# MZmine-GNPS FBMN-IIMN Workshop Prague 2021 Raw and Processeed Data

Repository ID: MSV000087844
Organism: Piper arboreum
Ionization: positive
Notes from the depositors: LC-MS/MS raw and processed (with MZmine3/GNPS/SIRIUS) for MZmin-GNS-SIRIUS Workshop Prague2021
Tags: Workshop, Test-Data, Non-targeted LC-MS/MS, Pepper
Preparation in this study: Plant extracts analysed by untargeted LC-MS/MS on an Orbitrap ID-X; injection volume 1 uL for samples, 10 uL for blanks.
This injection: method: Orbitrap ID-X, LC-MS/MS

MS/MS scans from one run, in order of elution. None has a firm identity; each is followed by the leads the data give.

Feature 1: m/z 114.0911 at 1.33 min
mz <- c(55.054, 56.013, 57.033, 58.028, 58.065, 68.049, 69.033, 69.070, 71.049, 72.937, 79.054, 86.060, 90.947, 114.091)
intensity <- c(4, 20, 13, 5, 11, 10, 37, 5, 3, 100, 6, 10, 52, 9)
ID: Best ion formula, uncertain: C6H12NO+. Much of the strong signal is not assigned to this ion.

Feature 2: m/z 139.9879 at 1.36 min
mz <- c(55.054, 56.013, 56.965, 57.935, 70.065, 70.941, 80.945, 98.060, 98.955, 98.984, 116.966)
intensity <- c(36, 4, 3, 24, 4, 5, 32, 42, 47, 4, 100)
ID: Likely inorganic or metal-containing ion. (p = 0.80)

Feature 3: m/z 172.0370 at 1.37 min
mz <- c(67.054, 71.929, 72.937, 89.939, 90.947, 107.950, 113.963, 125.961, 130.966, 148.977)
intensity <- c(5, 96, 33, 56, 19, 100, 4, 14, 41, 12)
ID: The ion is C8H7NNaO2+. Another ion of the same compound would help confirm this. Much of the strong signal is not assigned to this ion.
